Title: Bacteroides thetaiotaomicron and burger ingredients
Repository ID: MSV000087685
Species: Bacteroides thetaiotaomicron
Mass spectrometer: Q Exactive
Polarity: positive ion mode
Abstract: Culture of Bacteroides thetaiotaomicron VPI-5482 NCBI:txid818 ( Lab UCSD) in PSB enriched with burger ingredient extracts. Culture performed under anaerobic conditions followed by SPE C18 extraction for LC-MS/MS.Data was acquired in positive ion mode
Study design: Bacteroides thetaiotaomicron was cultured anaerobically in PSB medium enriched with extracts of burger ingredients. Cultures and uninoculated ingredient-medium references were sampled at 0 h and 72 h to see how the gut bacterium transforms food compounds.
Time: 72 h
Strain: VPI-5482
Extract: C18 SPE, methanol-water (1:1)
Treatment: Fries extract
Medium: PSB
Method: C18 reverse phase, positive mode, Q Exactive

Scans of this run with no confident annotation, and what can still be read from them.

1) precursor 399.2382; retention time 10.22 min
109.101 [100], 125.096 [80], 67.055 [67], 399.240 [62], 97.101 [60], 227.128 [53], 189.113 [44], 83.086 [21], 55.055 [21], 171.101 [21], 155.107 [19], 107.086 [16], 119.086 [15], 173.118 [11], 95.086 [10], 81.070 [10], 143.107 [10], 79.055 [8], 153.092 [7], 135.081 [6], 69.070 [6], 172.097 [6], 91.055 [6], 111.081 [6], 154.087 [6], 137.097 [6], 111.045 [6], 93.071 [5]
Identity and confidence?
Main product ions: 125.096 C8H13O+, 109.101 C8H13+, 97.101 C7H13+, 67.055 C5H7+. Likely formula C21H34O7 ([M+H]+, ion C21H35O7+).

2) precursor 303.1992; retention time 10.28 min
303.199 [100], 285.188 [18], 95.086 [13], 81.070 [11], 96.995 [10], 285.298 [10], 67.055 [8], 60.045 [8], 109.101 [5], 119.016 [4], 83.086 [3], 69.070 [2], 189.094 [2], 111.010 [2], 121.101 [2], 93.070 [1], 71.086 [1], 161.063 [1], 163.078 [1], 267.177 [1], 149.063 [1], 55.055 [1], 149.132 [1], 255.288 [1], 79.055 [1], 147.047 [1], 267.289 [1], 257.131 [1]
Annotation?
Ion formula probably C16H31O3S+.

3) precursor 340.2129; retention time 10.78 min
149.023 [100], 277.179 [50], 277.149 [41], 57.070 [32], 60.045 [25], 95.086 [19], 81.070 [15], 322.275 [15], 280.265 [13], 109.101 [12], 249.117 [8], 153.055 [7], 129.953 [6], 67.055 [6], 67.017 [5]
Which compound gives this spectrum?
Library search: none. No formula scored well. Fragments with one fitting formula: 153.055 C8H9O3+, 109.101 C8H13+, 95.086 C7H11+, 81.070 C6H9+, 67.055 C5H7+, 60.045 C2H6NO+, 57.070 C4H9+.

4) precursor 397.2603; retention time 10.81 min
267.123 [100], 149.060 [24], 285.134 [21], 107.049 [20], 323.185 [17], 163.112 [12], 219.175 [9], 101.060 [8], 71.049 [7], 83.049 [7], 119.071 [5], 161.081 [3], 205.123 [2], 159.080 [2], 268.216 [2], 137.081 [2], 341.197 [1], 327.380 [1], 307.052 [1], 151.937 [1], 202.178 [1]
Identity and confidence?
Likely CC(C)(C)c1cc(CCC(=O)OCC(CO)(CO)CO)cc(C(C)(C)C)c1O (C22H36O6, [M+H]+). Class: Fatty Acyls.
Chance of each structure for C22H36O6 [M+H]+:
  71% CC(C)(C)c1cc(CCC(=O)OCC(CO)(CO)CO)cc(C(C)(C)C)c1O
  3% CC(C)(C)c1cc(CCC(=O)C(O)C(CO)(CO)CO)cc(C(C)(C)C)c1O
  26% other

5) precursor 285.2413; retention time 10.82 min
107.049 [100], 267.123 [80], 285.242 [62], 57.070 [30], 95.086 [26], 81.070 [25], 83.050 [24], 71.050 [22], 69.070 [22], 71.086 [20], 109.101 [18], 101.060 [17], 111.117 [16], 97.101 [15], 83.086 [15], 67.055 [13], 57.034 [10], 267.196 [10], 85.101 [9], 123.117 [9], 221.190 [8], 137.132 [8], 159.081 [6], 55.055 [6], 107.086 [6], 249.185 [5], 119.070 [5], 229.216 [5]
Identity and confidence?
Ion formula probably C17H33O3+. This scan alone may not settle the call.

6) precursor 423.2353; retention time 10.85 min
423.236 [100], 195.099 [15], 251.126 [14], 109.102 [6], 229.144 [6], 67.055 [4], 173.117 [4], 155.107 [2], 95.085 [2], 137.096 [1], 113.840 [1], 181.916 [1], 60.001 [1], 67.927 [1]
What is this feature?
Ion formula probably C21H36NaO7+.

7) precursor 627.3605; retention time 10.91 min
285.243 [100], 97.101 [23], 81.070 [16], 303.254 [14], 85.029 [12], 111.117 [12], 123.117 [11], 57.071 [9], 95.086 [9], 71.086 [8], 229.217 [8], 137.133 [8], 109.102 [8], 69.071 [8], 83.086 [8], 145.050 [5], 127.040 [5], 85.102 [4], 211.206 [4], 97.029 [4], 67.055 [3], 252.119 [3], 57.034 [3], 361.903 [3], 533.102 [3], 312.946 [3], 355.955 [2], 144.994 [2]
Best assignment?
Fragments: 285.243 C17H33O3+, 97.101 C7H13+. Ion formula probably C29H55O14+.

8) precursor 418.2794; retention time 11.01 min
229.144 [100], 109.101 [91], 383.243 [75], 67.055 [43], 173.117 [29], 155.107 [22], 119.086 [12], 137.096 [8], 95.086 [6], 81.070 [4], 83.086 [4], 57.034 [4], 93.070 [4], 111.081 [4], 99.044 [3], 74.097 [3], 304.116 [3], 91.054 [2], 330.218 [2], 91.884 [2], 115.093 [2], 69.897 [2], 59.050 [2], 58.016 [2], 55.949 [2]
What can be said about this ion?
Peaks explained: 383.243 C21H35O6+, 229.144 C12H21O4+, 109.101 C8H13+. Ion formula probably C21H40NO7+.

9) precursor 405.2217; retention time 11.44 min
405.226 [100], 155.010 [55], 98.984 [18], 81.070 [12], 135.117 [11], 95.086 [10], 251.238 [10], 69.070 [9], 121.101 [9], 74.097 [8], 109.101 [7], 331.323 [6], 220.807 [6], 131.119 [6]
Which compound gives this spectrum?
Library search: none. No formula scored well. Fragments with one fitting formula: 135.117 C10H15+, 131.119 C6H15N2O+, 121.101 C9H13+, 109.101 C8H13+, 95.086 C7H11+, 81.070 C6H9+, 74.097 C4H12N+, 69.070 C5H9+.

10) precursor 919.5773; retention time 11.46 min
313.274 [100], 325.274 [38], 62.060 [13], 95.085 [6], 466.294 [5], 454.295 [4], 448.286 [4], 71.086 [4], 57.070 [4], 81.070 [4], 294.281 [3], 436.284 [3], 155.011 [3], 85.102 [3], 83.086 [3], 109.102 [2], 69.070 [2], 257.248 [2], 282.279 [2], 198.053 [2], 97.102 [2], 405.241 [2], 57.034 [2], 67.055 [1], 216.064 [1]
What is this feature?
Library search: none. No formula scored well. Fragments with one fitting formula: 95.085 C7H11+, 62.060 C2H8NO+.

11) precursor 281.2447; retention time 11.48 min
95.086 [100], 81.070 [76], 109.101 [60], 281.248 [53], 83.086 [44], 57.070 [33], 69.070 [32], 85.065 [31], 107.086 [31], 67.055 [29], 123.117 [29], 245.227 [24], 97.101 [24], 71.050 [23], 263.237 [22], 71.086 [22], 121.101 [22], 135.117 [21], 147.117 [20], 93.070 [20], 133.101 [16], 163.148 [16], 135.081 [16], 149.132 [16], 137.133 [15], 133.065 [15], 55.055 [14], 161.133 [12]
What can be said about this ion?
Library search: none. No formula scored well. Fragments with one fitting formula: 81.070 C6H9+, 71.086 C5H11+, 71.050 C4H7O+, 69.070 C5H9+, 67.055 C5H7+, 57.070 C4H9+, 55.055 C4H7+.

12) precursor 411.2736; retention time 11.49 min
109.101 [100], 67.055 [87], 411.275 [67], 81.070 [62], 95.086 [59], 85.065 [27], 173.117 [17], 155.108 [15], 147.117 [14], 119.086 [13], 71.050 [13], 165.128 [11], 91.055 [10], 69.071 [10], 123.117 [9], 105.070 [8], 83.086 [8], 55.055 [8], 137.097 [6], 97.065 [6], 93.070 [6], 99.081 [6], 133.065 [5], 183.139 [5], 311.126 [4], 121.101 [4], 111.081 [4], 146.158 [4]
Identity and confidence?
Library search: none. Formula candidates: C23H39O6+ (score 0.79, explains 96%). Under C23H39O6+: main product ions: 109.101 C8H13+, 81.070 C6H9+, 67.055 C5H7+.

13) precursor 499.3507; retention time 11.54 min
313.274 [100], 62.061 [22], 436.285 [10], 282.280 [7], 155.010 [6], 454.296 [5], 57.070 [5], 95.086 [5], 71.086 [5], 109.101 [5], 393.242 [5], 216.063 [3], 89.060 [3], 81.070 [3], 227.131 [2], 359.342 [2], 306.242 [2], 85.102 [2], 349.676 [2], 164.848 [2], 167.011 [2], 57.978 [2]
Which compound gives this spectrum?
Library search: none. No formula scored well. Fragments with one fitting formula: 95.086 C7H11+, 71.086 C5H11+, 62.061 C2H8NO+, 57.070 C4H9+.

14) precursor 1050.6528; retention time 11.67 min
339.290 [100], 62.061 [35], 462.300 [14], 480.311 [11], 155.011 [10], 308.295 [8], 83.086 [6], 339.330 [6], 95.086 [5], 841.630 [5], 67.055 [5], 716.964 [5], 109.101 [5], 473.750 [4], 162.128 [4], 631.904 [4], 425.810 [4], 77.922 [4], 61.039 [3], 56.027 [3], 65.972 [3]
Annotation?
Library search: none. No formula scored well. Fragments with one fitting formula: 95.086 C7H11+, 83.086 C6H11+, 62.061 C2H8NO+.

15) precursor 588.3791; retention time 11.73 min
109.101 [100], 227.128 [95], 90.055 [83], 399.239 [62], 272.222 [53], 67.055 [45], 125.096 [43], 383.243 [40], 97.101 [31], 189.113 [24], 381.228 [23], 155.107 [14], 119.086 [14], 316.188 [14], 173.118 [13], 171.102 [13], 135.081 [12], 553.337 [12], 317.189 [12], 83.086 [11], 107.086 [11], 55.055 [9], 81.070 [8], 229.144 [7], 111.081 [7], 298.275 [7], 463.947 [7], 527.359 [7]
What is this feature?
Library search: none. No formula scored well. Fragments with one fitting formula: 173.118 C9H17O3+, 155.107 C9H15O2+, 125.096 C8H13O+, 119.086 C9H11+, 109.101 C8H13+, 97.101 C7H13+, 90.055 C3H8NO2+, 67.055 C5H7+.

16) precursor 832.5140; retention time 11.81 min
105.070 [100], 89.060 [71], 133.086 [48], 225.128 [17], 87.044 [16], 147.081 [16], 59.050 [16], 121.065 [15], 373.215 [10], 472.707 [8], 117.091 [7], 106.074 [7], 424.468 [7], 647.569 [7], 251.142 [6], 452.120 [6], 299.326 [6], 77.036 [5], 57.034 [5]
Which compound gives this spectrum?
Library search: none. No formula scored well. Fragments with one fitting formula: 133.086 C6H13O3+, 121.065 C8H9O+, 117.091 C6H13O2+, 105.070 C8H9+, 89.060 C4H9O2+, 87.044 C4H7O2+, 59.050 C3H7O+. Possible markers: 133.086 (polyethylene glycol unit), 89.060 (polyethylene glycol unit).

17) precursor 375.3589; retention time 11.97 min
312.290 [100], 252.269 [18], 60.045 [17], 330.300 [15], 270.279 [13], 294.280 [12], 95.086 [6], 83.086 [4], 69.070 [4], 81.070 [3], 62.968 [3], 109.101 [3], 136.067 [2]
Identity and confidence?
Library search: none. Formula candidates: C21H47N2O3+ (score 0.53, explains 82%). Under C21H47N2O3+: assigned ions: 330.300 C19H40NO3+, 312.290 C19H38NO2+, 294.280 C19H36NO+, 270.279 C17H36NO+, 95.086 C7H11+, 60.045 C2H6NO+. Precursor loses C2H7N to 330.300.

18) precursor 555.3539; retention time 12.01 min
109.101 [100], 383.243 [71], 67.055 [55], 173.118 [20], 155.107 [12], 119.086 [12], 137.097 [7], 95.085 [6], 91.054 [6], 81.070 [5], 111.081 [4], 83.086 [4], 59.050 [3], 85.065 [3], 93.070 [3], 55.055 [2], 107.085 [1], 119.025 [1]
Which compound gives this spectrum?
Fragment formulas: 383.243 C21H35O6+, 173.118 C9H17O3+, 155.107 C9H15O2+, 119.086 C9H11+, 109.101 C8H13+, 67.055 C5H7+. Ion formula probably C30H51O9+.

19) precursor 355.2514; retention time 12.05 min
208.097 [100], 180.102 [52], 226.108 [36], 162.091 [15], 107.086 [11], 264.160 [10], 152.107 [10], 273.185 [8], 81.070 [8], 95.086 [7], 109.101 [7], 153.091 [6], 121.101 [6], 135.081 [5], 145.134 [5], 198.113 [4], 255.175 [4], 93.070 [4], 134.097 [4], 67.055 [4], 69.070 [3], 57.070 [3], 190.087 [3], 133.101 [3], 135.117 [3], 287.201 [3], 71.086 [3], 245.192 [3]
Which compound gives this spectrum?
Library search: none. No formula scored well. Fragments with one fitting formula: 152.107 C9H14NO+, 135.081 C9H11O+, 121.101 C9H13+, 109.101 C8H13+, 107.086 C8H11+, 95.086 C7H11+, 81.070 C6H9+.
